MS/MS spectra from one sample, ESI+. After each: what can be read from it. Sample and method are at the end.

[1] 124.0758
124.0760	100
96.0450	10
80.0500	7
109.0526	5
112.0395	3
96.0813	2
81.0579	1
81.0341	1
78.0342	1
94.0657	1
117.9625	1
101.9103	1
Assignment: Ion C7H10NO+, likely [M+H]+ of C7H9NO; structure open. Retention time: 3.5 min.
Peak assignments: 124.0760 C7H10NO+ (precursor) | 109.0526 C6H7NO+• | 96.0813 C6H10N+ | 96.0450 C5H6NO+ | 94.0657 C6H8N+ | 81.0341 C5H5O+ | 80.0500 C5H6N+ | 78.0342 C5H4N+

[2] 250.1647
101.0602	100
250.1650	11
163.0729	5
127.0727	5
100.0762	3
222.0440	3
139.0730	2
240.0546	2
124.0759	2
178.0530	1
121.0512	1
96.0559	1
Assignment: Ion formula probably C11H24NO5+. Retention time: 3.8 min.
Peak assignments: 250.1650 C11H24NO5+ (precursor) | 101.0602 C5H9O2+

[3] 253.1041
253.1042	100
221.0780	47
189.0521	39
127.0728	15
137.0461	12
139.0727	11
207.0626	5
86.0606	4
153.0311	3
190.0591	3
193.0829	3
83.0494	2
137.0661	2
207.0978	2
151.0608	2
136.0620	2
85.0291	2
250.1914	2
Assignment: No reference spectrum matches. Formula: undetermined. Mass differences fit CH4O to 221.0780, C2H6O to 207.0626. Fragments with one fitting formula: 137.0461 C5H5N4O+, 86.0606 C4H8NO+, 83.0494 C5H7O+. Retention time: 3.8 min.

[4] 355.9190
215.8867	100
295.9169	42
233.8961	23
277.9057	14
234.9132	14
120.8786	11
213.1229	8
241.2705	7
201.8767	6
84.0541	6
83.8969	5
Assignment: Likely inorganic or metal-containing ion. Retention time: 3.8 min.

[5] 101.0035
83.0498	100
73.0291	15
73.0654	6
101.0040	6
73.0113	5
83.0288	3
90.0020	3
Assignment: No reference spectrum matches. Formula: undetermined. Retention time: 3.9 min.

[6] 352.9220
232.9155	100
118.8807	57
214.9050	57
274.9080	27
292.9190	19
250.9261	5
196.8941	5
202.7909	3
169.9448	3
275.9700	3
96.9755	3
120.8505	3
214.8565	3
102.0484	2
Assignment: Likely inorganic or metal-containing ion. Retention time: 4.0 min.

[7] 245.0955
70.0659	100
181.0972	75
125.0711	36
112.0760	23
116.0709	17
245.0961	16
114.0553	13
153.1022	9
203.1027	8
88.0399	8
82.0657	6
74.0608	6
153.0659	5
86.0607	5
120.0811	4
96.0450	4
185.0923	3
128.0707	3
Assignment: Ion formula probably C10H17N2O3S+. Likely class: Carboxylic acids and derivatives. Retention time: 4.2 min.
Peak assignments: 245.0961 C10H17N2O3S+ (precursor) | 181.0972 C9H13N2O2+ | 153.1022 C8H13N2O+ | 153.0659 C7H9N2O2+ | 125.0711 C6H9N2O+ | 116.0709 C5H10NO2+ | 114.0553 C5H8NO2+ | 112.0760 C6H10NO+ | 88.0399 C3H6NO2+ | 86.0607 C4H8NO+ | 82.0657 C5H8N+ | 74.0608 C3H8NO+ | 70.0659 C4H8N+

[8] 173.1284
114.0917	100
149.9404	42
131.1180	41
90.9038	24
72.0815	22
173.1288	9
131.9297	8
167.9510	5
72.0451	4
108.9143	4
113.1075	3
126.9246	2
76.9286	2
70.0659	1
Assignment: [M+H]+ of C8H16N2O2, probably N-(4-acetamidobutyl)acetamide, CC(=O)NCCCCNC(C)=O. Retention time: 5.4 min.
Possible structures for C8H16N2O2 [M+H]+ (probability): N-(4-acetamidobutyl)acetamide, CC(=O)NCCCCNC(C)=O (0.75) | other (0.25)
Peak assignments: 173.1288 C8H17N2O2+ (precursor) | 131.1180 C6H15N2O+ | 114.0917 C6H12NO+ | 72.0815 C4H10N+

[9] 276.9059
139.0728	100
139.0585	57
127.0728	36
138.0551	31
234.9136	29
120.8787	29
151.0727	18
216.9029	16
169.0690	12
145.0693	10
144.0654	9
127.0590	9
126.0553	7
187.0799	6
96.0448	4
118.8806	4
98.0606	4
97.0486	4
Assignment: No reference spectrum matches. Formula: undetermined. Retention time: 5.5 min.

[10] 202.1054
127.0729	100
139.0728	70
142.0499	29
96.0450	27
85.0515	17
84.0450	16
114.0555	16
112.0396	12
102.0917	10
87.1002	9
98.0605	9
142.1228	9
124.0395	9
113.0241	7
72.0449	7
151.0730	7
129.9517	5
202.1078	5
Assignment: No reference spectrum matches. Formula: undetermined. Mass differences fit C2H5NO2 to 127.0729. Fragments with one fitting formula: 142.0499 C6H8NO3+, 102.0917 C5H12NO+. Retention time: 5.8 min.

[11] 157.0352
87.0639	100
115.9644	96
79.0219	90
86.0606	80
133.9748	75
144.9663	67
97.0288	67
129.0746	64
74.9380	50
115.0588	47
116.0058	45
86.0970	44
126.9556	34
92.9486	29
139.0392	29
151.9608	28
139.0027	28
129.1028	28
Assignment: The ion at 79.0219 would be the monomer if this is a proton-bound dimer. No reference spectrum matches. Formula: undetermined. Fragments with one fitting formula: 86.0606 C4H8NO+. Retention time: 6.6 min.

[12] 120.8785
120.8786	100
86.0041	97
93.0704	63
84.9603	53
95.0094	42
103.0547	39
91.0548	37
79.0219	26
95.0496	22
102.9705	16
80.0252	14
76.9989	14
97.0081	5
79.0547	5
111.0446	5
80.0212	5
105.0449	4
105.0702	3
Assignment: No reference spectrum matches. Formula: undetermined. Retention time: 6.6 min.

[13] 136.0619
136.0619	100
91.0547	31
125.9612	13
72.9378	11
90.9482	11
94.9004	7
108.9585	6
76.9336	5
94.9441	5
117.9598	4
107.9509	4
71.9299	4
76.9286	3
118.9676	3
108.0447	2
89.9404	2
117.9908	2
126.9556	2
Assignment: Composition C5H6N5+; not identified further. Retention time: 6.7 min.

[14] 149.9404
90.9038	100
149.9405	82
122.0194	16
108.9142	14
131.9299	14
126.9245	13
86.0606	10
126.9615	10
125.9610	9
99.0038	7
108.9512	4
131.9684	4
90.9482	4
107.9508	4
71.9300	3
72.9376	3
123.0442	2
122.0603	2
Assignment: Likely inorganic or metal-containing ion. Retention time: 6.8 min.

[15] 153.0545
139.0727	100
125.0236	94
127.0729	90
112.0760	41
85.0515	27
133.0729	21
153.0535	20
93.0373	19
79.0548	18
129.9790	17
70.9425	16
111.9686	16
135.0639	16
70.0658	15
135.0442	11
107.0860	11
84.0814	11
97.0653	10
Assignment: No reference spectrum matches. Formula: undetermined. Mass differences fit H2O to 135.0442, C2H4 to 125.0236, C2H2O3 to 79.0548. Fragments with one fitting formula: 125.0236 C6H5O3+, 97.0653 C6H9O+, 79.0548 C6H7+. Retention time: 7.4 min.

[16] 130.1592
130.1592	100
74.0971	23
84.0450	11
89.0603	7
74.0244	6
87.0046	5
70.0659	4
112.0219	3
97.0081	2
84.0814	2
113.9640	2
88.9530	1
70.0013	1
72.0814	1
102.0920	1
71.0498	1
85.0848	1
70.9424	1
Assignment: Composition C8H20N+; not identified further. Retention time: 7.4 min.

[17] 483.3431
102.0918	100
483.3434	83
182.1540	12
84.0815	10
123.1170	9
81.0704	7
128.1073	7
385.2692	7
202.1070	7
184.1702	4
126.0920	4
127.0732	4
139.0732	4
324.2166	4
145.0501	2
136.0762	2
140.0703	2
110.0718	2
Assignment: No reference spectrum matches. Formula: undetermined. Fragments with one fitting formula: 128.1073 C7H14NO+, 123.1170 C9H15+, 102.0918 C5H12NO+, 84.0815 C5H10N+, 81.0704 C6H9+. Retention time: 7.5 min.

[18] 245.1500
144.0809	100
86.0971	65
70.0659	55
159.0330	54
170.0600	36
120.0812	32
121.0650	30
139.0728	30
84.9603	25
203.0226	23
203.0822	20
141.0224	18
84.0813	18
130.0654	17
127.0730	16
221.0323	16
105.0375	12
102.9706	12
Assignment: Ion formula probably C11H21N2O4+. Retention time: 7.5 min.
Peak assignments: 144.0809 C10H10N+ | 130.0654 C9H8N+ | 121.0650 C8H9O+ | 120.0812 C8H10N+ | 86.0971 C5H12N+ | 84.0813 C5H10N+ | 70.0659 C4H8N+

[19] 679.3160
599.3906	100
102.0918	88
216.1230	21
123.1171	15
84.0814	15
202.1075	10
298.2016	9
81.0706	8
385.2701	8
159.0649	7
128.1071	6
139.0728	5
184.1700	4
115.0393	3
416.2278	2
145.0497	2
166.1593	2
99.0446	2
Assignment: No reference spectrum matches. Formula: undetermined. Fragments with one fitting formula: 128.1071 C7H14NO+, 123.1171 C9H15+, 102.0918 C5H12NO+, 84.0814 C5H10N+, 81.0706 C6H9+. Retention time: 7.8 min.

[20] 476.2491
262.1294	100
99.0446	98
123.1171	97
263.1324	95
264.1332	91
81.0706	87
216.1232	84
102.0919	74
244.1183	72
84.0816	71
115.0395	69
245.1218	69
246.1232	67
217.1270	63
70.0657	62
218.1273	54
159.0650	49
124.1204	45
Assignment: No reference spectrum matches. Formula: undetermined. Fragments with one fitting formula: 123.1171 C9H15+, 115.0395 C5H7O3+, 102.0919 C5H12NO+, 99.0446 C5H7O2+, 70.0657 C4H8N+. Retention time: 7.9 min.

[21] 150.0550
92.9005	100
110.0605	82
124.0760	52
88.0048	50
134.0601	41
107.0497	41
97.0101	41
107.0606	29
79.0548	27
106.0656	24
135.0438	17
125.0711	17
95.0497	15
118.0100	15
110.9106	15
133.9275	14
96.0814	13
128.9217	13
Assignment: Composition C8H8NO2+; not identified further. Much of the strong signal is not assigned to this ion. Retention time: 7.9 min.

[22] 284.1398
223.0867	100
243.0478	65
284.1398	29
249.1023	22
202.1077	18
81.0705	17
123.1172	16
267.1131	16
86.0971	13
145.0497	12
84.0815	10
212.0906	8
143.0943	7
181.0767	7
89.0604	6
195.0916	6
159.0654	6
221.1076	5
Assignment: Ion formula probably C16H18N3O2+. Retention time: 8.0 min.
Peak assignments: 284.1398 C16H18N3O2+ (precursor) | 267.1131 C16H15N2O2+ | 249.1023 C16H13N2O+ | 223.0867 C14H11N2O+ | 221.1076 C15H13N2+ | 195.0916 C13H11N2+ | 181.0767 C12H9N2+ | 86.0971 C5H12N+ | 84.0815 C5H10N+ | 81.0705 C6H9+

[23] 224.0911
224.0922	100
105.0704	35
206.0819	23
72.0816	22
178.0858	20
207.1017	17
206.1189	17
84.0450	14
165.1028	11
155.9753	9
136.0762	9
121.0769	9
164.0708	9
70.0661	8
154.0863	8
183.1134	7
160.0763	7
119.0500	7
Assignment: Ion formula probably C11H14NO4+. Retention time: 8.0 min.
Peak assignments: 224.0922 C11H14NO4+ (precursor) | 206.0819 C11H12NO3+ | 178.0858 C10H12NO2+ | 164.0708 C9H10NO2+ | 160.0763 C10H10NO+ | 154.0863 C8H12NO2+ | 136.0762 C8H10NO+ | 119.0500 C8H7O+ | 105.0704 C8H9+ | 84.0450 C4H6NO+ | 72.0816 C4H10N+ | 70.0661 C4H8N+

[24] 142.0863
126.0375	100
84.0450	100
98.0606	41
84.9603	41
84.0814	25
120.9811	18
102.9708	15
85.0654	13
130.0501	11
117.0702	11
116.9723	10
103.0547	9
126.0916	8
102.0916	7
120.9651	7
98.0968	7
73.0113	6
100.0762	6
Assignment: Composition C7H12NO2+; not identified further. Much of the strong signal is not assigned to this ion. Retention time: 8.0 min.

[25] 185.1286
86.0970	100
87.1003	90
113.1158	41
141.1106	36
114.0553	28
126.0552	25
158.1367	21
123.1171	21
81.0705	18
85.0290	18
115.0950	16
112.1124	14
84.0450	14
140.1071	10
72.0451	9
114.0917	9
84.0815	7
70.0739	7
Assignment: Ion C9H17N2O2+, likely [M+H]+ of C9H16N2O2; structure open. Retention time: 8.2 min.
Peak assignments: 140.1071 C8H14NO+ | 126.0552 C6H8NO2+ | 114.0917 C6H12NO+ | 114.0553 C5H8NO2+ | 112.1124 C7H14N+ | 86.0970 C5H12N+ | 85.0290 C4H5O2+ | 84.0815 C5H10N+ | 84.0450 C4H6NO+ | 81.0705 C6H9+ | 72.0451 C3H6NO+

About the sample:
Species named by the depositors: Streptomyces
Acquired on: Q Exactive
Run details: extract: methanol
Data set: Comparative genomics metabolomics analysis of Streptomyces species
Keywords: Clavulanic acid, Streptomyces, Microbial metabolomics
